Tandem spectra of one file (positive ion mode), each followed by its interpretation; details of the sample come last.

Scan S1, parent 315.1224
105.035: 14 C7H5O+ benzoyl, 118.979: 2, 149.060: 100 C9H9O2+ (*CCOC(=O)c1ccccc1), 150.065: 19, 165.069: 3, 181.124: 2, 192.027: 2, 195.106: 5, 197.906: 2, 232.923: 5, 250.926: 3, 254.948: 2, 260.982: 3, 261.218: 3, 274.904: 2, 275.889: 3, 282.142: 4, 286.048: 2, 291.876: 3, 292.964: 2, 293.976: 3, 299.247: 3, 304.012: 3, 308.829: 3
-> [M+H]+ of C18H18O5, probably Diethylene glycol dibenzoate, O=C(OCCOCCOC(=O)c1ccccc1)c1ccccc1. This scan alone may not settle the call. (p = 0.83). tR 92 s.
Ranked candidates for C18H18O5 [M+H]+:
- 83% Diethylene glycol dibenzoate, O=C(OCCOCCOC(=O)c1ccccc1)c1ccccc1
- 17% none of these

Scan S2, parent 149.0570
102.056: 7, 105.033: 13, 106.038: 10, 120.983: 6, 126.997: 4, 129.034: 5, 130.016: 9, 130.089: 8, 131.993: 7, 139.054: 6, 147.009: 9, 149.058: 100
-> Ion formula probably C7H10NaO2+. This scan alone may not settle the call. tR 93 s.

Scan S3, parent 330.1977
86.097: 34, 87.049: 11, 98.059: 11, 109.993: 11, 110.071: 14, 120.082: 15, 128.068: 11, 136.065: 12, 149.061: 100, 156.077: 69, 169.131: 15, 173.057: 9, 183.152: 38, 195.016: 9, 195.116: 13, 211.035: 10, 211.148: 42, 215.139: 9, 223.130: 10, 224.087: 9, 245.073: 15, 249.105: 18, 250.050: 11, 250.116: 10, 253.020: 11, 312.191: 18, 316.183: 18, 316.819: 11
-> By mass alone: 120.082 C8H10N+, 86.097 C5H12N+. tR 116 s.

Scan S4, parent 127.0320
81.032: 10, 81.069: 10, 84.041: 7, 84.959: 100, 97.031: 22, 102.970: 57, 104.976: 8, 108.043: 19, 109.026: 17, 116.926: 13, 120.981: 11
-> Reads as inorganic or metal-containing ion. This scan alone may not settle the call. (p = 0.56). tR 78 s.

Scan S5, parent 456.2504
119.048: 7, 135.052: 6, 140.064: 11, 145.020: 6, 155.118: 8 C8H15N2O+, 163.043: 12, 164.045: 7 C7H6N3O2+, 206.118: 38 C12H16NO2+, 222.114: 31 C12H16NO3+, 223.117: 12, 224.148: 6 C9H22NO5+, 239.142: 16, 252.968: 8, 276.213: 6, 278.200: 6, 281.948: 8, 294.210: 16, 294.895: 9, 310.212: 19 C16H28N3O3+, 316.082: 6, 321.065: 7, 363.098: 9, 364.977: 6, 366.022: 6, 374.161: 7, 393.977: 13, 399.075: 9, 456.251: 100 C25H34N3O5+ (precursor)
-> C25H34N3O5+; most likely C25H33N3O5 as [M+H]+. No structure assigned. This scan alone may not settle the call. (p = 0.89). tR 151 s.
Ranked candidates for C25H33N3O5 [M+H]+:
- 10% O=C(C=Cc1ccc(O)cc1)NCCCCNCCCNC(=O)CCc1ccc(O)c(O)c1 (in silico)
- 5% O=C(C=Cc1ccc(O)cc1)NCCCNCCCCNC(=O)CCc1ccc(O)c(O)c1 (in silico)
- 85% none of these

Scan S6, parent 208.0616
84.961: 7, 98.061: 7, 105.033: 8 C7H5O+, 116.047: 6, 144.046: 5, 150.065: 6, 162.055: 100 C9H8NO2+, 163.063: 11, 165.115: 7, 166.097: 4, 171.092: 6, 172.095: 5, 174.983: 5, 183.007: 5, 184.970: 6, 189.157: 5, 190.049: 36 C10H8NO3+, 191.055: 13, 193.012: 8, 205.063: 5, 205.980: 7, 208.062: 15 C10H10NO4+ (precursor)
-> Composition C10H10NO4+; not identified further. This scan alone may not settle the call. (p = 0.96). tR 88 s.

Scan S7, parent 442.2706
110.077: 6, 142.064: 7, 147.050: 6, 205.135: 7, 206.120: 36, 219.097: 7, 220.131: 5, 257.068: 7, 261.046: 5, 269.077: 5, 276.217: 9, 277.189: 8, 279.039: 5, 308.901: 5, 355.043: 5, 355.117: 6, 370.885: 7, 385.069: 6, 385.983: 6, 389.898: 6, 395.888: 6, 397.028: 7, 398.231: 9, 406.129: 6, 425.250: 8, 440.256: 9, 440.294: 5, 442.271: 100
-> Ion formula probably C25H36N3O4+. This scan alone may not settle the call. tR 156 s.

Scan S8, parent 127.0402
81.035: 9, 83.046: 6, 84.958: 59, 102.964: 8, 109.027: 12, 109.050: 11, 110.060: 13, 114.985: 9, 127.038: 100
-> Ion formula probably C6H7O3+. This scan alone may not settle the call. tR 80 s.

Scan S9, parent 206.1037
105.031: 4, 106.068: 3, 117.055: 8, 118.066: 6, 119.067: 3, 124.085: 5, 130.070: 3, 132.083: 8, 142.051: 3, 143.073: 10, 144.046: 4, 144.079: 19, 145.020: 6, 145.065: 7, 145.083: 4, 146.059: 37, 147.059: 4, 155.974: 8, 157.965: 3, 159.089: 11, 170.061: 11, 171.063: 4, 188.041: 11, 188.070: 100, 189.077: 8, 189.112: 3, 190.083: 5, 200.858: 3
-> By mass alone: 117.055 C5H9O3+. tR 60 s.

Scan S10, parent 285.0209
92.049: 9 C6H6N+, 93.050: 10, 108.043: 21, 109.075: 5 C6H9N2+, 125.079: 4, 137.022: 4, 147.040: 4, 156.012: 100 C6H6NO2S+, 157.015: 8, 165.125: 4, 174.959: 4, 181.039: 4, 195.042: 5 C8H8ClN4+, 195.117: 4, 197.089: 5, 199.059: 4, 213.126: 4, 221.117: 4, 236.952: 4, 244.964: 4, 247.998: 4, 249.145: 5, 260.089: 4, 261.025: 6, 276.110: 5, 280.029: 7, 283.142: 9, 285.021: 75 C10H10ClN4O2S+ (precursor)
-> [M+H]+ of C10H9ClN4O2S; best candidate, uncertain: Sulfachloropyridazine, Nc1ccc(S(=O)(=O)Nc2ccc(Cl)nn2)cc1. Class: Benzene and substituted derivatives. (p = 0.56). tR 151 s.
Ranked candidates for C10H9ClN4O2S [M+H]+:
- 56% Sulfachloropyridazine, Nc1ccc(S(=O)(=O)Nc2ccc(Cl)nn2)cc1
- 38% Sulfaclozine, Nc1ccc(S(=O)(=O)Nc2cncc(Cl)n2)cc1
- 6% none of these

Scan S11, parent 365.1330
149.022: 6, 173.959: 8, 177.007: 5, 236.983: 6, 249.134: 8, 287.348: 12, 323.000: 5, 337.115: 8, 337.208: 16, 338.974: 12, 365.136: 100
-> Ion formula probably C20H22NaO5+. This ion alone may not settle the call. tR 82 s.

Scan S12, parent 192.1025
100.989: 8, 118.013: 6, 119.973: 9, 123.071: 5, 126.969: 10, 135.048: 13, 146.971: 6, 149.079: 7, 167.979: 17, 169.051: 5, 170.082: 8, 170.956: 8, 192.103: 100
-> Ion formula probably C11H14NO2+. This scan alone may not settle the call. tR 121 s.

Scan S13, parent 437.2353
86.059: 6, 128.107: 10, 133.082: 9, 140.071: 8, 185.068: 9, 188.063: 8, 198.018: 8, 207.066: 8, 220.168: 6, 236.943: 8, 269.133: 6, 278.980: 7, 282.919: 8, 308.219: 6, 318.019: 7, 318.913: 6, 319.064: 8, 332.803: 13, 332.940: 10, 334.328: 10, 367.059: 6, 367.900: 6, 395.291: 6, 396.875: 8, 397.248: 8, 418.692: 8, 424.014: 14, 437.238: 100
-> Ion formula probably C18H38NaO10+. This ion alone may not settle the call. tR 146 s.

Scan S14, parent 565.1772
76.046: 8, 83.084: 6, 97.012: 7, 98.918: 9, 127.040: 100 C6H7O3+, 128.041: 12, 145.049: 18 C6H9O4+, 161.011: 8, 164.042: 7, 181.046: 9, 195.019: 8, 232.932: 7, 245.876: 8, 249.045: 10 C5H13O11+, 322.135: 10, 325.113: 13 C12H21O10+, 325.147: 7 C13H25O9+, 336.835: 7, 337.109: 6 C20H17O5+, 363.673: 8, 366.864: 8, 406.143: 9, 408.319: 6, 409.848: 6, 433.141: 13, 490.406: 21, 505.609: 8, 556.281: 7
-> Ion formula probably C23H33O16+. (p = 0.70). tR 127 s.
Ranked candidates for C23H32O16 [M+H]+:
- 15% Cc1occc(=O)c1OC1OC(COC(=O)CC(C)(O)CC(=O)O)C(O)C(O)C1OC1OCC(O)(CO)C1O
- 85% none of these

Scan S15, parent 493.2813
100.079: 3, 112.093: 3, 129.138: 5 C7H17N2+, 136.066: 4, 144.088: 3, 155.117: 8 C8H15N2O+, 164.988: 4, 168.071: 3, 205.065: 3 C15H9O+, 216.105: 3, 219.086: 4, 221.089: 4, 222.070: 4, 224.143: 3 C16H18N+, 229.039: 5, 251.069: 9, 265.088: 15, 266.084: 4, 294.904: 3, 335.096: 3, 337.140: 4, 423.935: 5, 437.889: 4, 449.931: 4, 465.252: 4 C26H33N4O4+, 479.234: 3, 481.147: 3, 493.282: 100 C28H37N4O4+ (precursor)
-> Tentatively O=C1C2c3cc(ccc3OC2c2ccc(O)cc2)C2CC(O)=NCCCN1CCCCNCCCN2 or a related isomer (C28H36N4O4, [M+H]+). This scan alone may not settle the call. (p = 0.51). tR 145 s.
Ranked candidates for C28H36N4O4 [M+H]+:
- 38% O=C1C2c3cc(ccc3OC2c2ccc(O)cc2)C2CC(O)=NCCCN1CCCCNCCCN2
- 11% O=C1CC2NCCCNCCCCN(CCCN1)C(=O)C1c3c(cccc32)OC1c1ccc(O)cc1
- 5% O=C1CC2NCCCNCCCCN(CCCN1)C(=O)C=Cc1ccc(O)c(c1)Oc1ccc2cc1
- 46% none of these

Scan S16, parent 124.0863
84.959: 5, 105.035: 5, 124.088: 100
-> Ion formula probably C6H10N3+. This scan alone may not settle the call. tR 162 s.

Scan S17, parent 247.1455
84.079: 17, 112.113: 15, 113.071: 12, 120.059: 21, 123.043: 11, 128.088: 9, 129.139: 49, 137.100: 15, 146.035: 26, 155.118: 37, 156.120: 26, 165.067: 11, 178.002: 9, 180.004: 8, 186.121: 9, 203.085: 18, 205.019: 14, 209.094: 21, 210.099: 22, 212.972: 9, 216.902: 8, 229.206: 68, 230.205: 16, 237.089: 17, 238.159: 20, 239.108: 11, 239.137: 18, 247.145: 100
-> Ion formula probably C14H19N2O2+. This scan alone may not settle the call. Much of the strong signal is not assigned to this ion. tR 149 s.

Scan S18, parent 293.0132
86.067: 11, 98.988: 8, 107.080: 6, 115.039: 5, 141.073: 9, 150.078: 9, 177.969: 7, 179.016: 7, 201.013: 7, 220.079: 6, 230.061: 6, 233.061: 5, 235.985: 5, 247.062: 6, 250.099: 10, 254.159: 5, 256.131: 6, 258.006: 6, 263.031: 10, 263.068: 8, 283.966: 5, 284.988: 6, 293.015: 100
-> Ion formula probably C9H10N4NaO2S2+. This scan alone may not settle the call. tR 131 s.

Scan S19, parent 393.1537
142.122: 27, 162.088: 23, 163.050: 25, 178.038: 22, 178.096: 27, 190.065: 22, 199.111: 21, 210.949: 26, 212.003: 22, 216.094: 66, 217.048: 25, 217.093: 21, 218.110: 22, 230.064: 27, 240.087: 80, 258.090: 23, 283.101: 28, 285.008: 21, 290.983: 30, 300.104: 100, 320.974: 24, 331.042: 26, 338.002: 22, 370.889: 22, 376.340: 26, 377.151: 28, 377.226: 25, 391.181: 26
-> Ion formula probably C16H21N6O6+. This scan alone may not settle the call. tR 136 s.

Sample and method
Source: Homo sapiens
Mass spectrometer: impact
Time: day 24
Extract: ethanol-water (9:1)
Clinical group: healthy
Material: feces
Method: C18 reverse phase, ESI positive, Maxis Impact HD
Study: Malawi Legume Study
Tags: Stool, metabolomics
Accession: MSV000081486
